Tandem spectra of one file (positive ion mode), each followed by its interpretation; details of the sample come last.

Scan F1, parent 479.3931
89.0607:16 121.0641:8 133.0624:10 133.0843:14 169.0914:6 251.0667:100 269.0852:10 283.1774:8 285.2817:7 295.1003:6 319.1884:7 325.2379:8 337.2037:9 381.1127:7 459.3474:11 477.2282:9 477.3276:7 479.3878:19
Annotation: Tentative composition C26H55O7+. A better scan would help confirm this. Much of the strong signal is not assigned to this ion. tR 567 s.

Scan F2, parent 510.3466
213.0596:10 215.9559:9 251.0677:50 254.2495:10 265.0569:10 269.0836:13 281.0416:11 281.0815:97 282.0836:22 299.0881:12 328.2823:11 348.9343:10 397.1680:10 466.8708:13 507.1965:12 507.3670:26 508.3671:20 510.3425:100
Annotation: No confident formula. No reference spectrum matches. tR 668 s.

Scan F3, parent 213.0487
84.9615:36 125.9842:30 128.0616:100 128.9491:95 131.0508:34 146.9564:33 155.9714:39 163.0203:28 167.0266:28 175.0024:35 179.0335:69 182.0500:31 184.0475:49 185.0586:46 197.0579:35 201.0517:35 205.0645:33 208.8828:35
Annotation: No confident formula. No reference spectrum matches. tR 900 s.

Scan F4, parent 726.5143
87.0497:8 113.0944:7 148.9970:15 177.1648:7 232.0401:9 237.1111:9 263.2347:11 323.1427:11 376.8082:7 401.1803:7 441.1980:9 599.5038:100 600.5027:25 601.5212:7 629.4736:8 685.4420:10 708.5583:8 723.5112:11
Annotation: Tentative composition C41H74O8P+. What was isolated is the M+1 isotope of that ion. Confidence 0.53. tR 720 s.

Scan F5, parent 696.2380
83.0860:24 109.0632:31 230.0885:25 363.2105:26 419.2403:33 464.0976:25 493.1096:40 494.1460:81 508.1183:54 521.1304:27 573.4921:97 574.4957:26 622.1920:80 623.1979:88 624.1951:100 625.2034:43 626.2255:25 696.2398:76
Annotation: By mass alone: 83.0860 C6H11+. No confident formula. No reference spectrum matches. tR 701 s.

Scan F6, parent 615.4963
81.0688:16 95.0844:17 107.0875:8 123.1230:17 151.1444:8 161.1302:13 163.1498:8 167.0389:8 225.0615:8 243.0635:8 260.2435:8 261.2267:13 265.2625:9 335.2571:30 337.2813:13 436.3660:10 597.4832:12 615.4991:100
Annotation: Ion formula C39H67O5+; adduct and structure open. A better scan would help confirm this. tR 691 s.

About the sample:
Organism: Citrus sinensis
Acquired on: maXis 4G
Preparation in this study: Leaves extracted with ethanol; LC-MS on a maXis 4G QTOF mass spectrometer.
Method: maXis 4G LC-MS
Material: leaf
Extract: ethanol
Study: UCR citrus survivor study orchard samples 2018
